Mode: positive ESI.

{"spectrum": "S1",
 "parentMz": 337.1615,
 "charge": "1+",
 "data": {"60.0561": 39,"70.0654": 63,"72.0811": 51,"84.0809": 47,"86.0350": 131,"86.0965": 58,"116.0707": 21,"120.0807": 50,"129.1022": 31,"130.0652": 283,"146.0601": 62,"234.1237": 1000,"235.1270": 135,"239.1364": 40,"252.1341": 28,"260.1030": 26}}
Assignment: Best ion formula, uncertain: C14H21N6O4+. Another ion of the same compound would help confirm this. It comes off at 99 s.

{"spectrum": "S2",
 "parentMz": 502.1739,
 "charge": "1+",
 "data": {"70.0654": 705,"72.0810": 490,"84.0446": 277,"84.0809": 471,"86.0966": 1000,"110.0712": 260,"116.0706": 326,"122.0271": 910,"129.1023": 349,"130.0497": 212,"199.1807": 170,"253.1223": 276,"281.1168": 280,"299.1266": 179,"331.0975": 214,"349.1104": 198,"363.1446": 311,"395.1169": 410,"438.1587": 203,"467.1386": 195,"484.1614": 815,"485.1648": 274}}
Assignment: Neutral losses: H2O + NH3 to 467.1386, CH2O2 + H2O to 438.1587. Formula candidates: C24H21FN9O3+, score 0.75; C29H23F3N3O2+, score 0.19. The first would be C24H20FN9O3 as [M+H]+. Assuming C24H21FN9O3+: peaks explained: 484.1614 C24H19FN9O2+, 86.0966 C5H12N+, 70.0654 C4H8N+. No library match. It comes off at 99 s.

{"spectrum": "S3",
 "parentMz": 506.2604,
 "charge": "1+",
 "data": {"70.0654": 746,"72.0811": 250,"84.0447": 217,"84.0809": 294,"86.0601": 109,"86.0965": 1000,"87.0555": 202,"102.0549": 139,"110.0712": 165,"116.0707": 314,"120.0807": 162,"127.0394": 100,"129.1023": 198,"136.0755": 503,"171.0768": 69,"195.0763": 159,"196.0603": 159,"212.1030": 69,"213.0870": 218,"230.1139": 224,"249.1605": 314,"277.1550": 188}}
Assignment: Likely formula C24H35N5O7 ([M+H]+, ion C24H36N5O7+). A better scan would help confirm this. It comes off at 99 s.
Chance of each structure for C24H35N5O7 [M+H]+: 0.18 CC(C)C(NC(=O)C(CCC(N)=O)NC(=O)C(Cc1ccc(O)cc1)NC(=O)C1CCCN1)C(=O)O (in silico); 0.82 other

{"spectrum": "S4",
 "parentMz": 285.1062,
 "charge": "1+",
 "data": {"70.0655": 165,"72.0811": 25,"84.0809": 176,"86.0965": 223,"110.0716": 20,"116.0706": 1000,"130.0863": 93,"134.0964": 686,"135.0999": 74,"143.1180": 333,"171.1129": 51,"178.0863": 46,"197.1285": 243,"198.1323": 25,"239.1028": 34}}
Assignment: Low-mass fragments fit 143.1180 C7H15N2O+, 134.0964 C9H12N+, 116.0706 C5H10NO2+. No confident formula. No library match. It comes off at 99 s.

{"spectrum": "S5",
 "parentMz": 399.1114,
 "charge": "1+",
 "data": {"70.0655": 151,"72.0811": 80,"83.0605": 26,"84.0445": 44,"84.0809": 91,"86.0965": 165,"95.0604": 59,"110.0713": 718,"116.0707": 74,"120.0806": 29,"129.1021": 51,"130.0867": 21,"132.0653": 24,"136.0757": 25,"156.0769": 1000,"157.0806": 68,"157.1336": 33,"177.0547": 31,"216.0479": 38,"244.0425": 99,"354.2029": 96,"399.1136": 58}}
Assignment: Low-mass fragments fit 86.0965 C5H12N+, 84.0809 C5H10N+, 70.0655 C4H8N+. Formula candidates: C19H19N4O4S+, score 0.27. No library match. It comes off at 100 s.

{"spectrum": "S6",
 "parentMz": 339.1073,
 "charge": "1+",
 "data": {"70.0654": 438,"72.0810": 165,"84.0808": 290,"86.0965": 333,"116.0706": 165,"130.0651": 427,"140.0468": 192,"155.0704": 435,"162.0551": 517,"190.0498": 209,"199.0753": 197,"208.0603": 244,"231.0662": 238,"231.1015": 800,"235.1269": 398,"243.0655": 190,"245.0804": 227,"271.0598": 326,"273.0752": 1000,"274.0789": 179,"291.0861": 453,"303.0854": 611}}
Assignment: Neutral losses: 2 H2O to 303.0854. Low-mass fragments fit 155.0704 C8H11O3+, 130.0651 C9H8N+, 70.0654 C4H8N+. No confident formula. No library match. It comes off at 101 s.

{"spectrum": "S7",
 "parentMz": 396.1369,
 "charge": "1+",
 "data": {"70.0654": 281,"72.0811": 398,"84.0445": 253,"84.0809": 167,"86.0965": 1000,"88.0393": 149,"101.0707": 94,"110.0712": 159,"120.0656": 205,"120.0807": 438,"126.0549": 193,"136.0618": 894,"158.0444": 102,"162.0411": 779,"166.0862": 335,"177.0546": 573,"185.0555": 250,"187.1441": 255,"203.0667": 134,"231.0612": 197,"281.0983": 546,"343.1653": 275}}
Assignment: Low-mass fragments fit 120.0807 C8H10N+, 86.0965 C5H12N+, 72.0811 C4H10N+. No confident formula. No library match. It comes off at 101 s.

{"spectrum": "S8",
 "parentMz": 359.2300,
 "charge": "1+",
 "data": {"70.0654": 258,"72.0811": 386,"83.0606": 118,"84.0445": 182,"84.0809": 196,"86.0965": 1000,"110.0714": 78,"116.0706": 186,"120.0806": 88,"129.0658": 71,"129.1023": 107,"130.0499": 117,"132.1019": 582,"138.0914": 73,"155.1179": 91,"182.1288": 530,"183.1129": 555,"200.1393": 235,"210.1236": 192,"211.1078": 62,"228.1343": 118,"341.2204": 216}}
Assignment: Neutral losses: H2O to 341.2204. Tentatively Gln-Val-Leu, CC(C)CC(NC(=O)C(NC(=O)C(N)CCC(N)=O)C(C)C)C(=O)O or a related isomer (C16H30N4O5, [M+H]+). It comes off at 102 s.
Chance of each structure for C16H30N4O5 [M+H]+: 0.33 Gln-Val-Leu, CC(C)CC(NC(=O)C(NC(=O)C(N)CCC(N)=O)C(C)C)C(=O)O; 0.12 Gln-Val-Ile, CCC(C)C(NC(=O)C(NC(=O)C(N)CCC(N)=O)C(C)C)C(=O)O; 0.55 other

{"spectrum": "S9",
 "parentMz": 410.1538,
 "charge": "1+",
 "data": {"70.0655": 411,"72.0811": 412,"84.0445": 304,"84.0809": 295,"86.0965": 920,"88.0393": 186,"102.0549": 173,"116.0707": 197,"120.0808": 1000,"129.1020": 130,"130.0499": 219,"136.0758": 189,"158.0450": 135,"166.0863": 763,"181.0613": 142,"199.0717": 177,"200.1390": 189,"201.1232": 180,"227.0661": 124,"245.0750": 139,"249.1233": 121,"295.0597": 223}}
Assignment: Tentatively Glu-Asp-Phe, NC(CCC(=O)O)C(=O)NC(CC(=O)O)C(=O)NC(Cc1ccccc1)C(=O)O or a related isomer (C18H23N3O8, [M+H]+). It comes off at 103 s.
Chance of each structure for C18H23N3O8 [M+H]+: 0.65 Glu-Asp-Phe, NC(CCC(=O)O)C(=O)NC(CC(=O)O)C(=O)NC(Cc1ccccc1)C(=O)O; 0.35 other

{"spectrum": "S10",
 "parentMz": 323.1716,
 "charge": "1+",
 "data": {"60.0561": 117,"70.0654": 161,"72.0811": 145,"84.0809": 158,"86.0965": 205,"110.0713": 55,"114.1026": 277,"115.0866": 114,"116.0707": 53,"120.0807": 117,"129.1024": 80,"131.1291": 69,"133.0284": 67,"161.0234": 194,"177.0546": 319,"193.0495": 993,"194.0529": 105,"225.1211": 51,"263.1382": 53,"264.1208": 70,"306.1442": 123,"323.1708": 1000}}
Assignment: Neutral losses: NH3 to 306.1442. Best ion formula, uncertain: C15H23N4O4+. A better scan would help confirm this. It comes off at 104 s.

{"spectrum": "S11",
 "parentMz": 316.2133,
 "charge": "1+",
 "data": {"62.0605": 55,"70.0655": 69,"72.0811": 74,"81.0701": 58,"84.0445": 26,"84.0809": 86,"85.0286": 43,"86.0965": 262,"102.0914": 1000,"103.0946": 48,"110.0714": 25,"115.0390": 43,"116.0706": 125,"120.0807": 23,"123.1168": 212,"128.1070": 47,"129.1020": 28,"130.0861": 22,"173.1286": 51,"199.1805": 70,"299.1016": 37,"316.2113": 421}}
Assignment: Best ion formula, uncertain: C16H30NO5+. A better scan would help confirm this. It comes off at 104 s.

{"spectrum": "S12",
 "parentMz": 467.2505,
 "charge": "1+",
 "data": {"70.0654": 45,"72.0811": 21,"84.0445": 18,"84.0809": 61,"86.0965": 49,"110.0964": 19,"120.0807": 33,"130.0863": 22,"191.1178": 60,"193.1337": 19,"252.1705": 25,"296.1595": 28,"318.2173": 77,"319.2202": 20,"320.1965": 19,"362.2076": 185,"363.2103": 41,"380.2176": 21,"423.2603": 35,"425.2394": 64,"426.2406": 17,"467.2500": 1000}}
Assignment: Neutral losses: C2H2O to 425.2394, CO2 to 423.2603. Likely formula C22H34N4O7 ([M+H]+, ion C22H35N4O7+). It comes off at 104 s.
Chance of each structure for C22H34N4O7 [M+H]+: 0.13 CC(=O)NC(CCCCN=c1ccn(CCCCC(NC(C)=O)C(=O)O)c(C)c1O)C(=O)O; 0.87 other

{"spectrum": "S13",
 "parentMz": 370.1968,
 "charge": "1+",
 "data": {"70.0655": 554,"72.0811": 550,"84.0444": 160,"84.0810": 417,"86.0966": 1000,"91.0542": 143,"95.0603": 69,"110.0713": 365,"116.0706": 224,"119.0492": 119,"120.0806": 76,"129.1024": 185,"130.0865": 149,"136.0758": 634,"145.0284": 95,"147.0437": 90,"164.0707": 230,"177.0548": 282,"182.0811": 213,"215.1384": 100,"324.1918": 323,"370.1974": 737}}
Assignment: Neutral losses: CH2O2 to 324.1918. Likely formula C17H27N3O6 ([M+H]+, ion C17H28N3O6+). Likely class: Carboxylic acids and derivatives. A better scan would help confirm this. It comes off at 106 s.
Chance of each structure for C17H27N3O6 [M+H]+: 0.07 O=C(O)CCCCCCCCC(O)C(=O)NC(Cc1cnc[nH]1)C(=O)O (in silico); 0.04 O=C(O)CCCCCCCC(O)CC(=O)NC(Cc1cnc[nH]1)C(=O)O (in silico); 0.89 other

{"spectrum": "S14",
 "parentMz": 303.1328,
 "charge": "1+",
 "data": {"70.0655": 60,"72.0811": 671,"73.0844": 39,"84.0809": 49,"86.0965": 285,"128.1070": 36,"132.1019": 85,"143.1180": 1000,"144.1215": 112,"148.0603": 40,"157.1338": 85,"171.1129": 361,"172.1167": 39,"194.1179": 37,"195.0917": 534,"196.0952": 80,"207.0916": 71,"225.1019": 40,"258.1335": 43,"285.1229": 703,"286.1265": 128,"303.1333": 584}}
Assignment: Neutral losses: H2O to 285.1229. Composition C16H19N2O4+; not identified further. It comes off at 108 s.

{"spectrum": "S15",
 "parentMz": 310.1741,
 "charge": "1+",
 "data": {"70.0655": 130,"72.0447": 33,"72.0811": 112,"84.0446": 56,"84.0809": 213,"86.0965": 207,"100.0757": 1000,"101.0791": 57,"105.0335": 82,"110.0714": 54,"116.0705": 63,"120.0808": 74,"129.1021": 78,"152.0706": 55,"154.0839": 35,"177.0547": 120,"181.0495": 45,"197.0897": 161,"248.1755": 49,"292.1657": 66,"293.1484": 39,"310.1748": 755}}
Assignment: Best ion formula, uncertain: C13H25N3NaO4+. It comes off at 108 s.

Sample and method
Sample origin: Mus musculus
Acquired on: Q Exactive
Preparation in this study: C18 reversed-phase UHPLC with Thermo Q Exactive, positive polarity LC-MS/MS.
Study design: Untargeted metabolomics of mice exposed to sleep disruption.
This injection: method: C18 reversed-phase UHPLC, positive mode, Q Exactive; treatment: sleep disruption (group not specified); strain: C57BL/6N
Study: ONR MouseStudy
Keywords: Sleep disruption
